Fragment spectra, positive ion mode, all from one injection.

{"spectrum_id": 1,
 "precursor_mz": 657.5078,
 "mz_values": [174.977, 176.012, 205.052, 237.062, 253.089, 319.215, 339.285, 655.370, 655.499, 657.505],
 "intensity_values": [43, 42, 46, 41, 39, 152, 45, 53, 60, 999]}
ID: Tentative composition C39H70NaO6+. This spectrum alone may not be enough to confirm it. RT = 473 s

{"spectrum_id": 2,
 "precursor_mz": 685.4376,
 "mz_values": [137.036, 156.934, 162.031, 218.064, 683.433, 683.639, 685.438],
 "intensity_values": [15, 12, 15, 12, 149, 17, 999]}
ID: Tentative composition C42H63NaO4P+. Another ion of the same compound would help confirm this. RT = 503 s

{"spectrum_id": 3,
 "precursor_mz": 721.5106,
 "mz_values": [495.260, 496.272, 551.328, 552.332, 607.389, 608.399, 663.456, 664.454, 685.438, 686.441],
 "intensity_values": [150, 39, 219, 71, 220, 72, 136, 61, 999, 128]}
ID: Tentative composition C44H70N2O4P+. Another ion of the same compound would help confirm this. Much of the strong signal is not assigned to this ion. RT = 507 s

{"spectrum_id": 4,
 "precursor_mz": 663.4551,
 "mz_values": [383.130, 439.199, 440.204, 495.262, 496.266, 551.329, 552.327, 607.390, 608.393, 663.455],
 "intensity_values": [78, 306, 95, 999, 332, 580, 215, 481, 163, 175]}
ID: Tentative composition C42H64O4P+. Another ion of the same compound would help confirm this. RT = 509 s

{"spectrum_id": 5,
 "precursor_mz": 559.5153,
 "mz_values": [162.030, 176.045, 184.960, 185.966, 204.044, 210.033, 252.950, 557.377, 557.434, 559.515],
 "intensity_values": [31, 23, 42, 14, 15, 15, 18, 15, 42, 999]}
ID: Reads as inorganic or metal-containing ion. A better scan would help confirm this. Estimated probability 0.78. RT = 518 s

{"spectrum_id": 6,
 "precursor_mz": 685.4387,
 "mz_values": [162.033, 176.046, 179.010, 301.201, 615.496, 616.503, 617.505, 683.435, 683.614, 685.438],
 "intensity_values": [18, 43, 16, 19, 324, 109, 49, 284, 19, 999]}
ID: Tentative composition C42H63NaO4P+. Another ion of the same compound would help confirm this. RT = 520 s

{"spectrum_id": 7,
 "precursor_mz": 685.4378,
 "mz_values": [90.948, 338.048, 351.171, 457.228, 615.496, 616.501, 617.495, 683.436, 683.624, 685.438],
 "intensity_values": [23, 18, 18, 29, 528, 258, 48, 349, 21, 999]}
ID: Tentative composition C42H63NaO4P+. Another ion of the same compound would help confirm this. RT = 521 s

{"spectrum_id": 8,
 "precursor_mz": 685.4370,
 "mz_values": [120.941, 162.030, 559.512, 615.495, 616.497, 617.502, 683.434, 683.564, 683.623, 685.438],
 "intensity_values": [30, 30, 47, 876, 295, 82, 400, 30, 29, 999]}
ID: Tentative composition C42H63NaO4P+. Another ion of the same compound would help confirm this. Much of the strong signal is not assigned to this ion. RT = 523 s

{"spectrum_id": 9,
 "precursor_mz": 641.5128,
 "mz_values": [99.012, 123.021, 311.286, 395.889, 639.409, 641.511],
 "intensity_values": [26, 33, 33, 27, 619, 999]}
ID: Tentative composition C39H70NaO5+. A better scan would help confirm this. RT = 526 s

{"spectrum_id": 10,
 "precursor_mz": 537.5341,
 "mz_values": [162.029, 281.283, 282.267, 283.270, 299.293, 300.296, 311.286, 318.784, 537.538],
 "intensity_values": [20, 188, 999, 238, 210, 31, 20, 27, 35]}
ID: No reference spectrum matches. Ranked ion formulas (unconfirmed): C34H69N2O2+ 0.19. RT = 526 s

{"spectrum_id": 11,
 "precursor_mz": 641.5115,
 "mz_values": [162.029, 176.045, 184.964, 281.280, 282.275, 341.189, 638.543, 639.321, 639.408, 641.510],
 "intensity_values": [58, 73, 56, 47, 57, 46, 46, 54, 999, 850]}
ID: Tentative composition C39H70NaO5+. A better scan would help confirm this. RT = 529 s

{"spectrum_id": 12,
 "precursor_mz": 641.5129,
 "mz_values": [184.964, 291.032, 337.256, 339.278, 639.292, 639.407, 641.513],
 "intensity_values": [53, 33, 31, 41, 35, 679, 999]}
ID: Tentative composition C39H70NaO5+. A better scan would help confirm this. RT = 531 s

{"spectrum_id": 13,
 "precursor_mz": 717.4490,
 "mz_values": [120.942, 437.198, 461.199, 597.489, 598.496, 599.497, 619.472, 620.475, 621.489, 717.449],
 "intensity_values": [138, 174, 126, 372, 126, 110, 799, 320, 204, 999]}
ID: Likely the lipid PA 36:5 (C39H67O8P, [M+Na]+). Estimated probability 0.80. RT = 541 s.
Peak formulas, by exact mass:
  717.449 C39H67NaO8P+ (precursor)
  621.489 C39H66NaO4+ (HO4P lost)
  619.472 C39H64NaO4+ (H3PO4 lost)
  598.496 C37H67NaO4+•

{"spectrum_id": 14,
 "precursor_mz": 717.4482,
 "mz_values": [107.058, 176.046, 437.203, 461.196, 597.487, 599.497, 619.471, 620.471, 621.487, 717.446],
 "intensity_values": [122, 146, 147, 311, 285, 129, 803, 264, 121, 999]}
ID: Likely the lipid PA 36:5 (C39H67O8P, [M+Na]+). RT = 544 s

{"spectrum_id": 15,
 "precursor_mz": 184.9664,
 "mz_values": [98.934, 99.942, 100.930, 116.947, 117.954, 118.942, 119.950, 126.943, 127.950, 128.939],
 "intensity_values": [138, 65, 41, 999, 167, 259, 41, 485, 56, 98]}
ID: Reads as inorganic or metal-containing ion. Estimated probability 0.80. RT = 562 s

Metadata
Species: Ramaria flavobrunnescens var. aromatica
Instrument: impact HD
Study design: Wild mushroom fruiting bodies collected at a regional mushroom festival were profiled by untargeted LC-MS/MS to catalogue their metabolites. Samples are many different species with no treatment groups; blanks and QC runs are included.
Extract: methanol
Setting: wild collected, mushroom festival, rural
Material: mushroom fruiting body tissue
Project: Mount Pisgah Mushrooms 2019 Samples
Keywords: Mushrooms, Mount Pisgah
MassIVE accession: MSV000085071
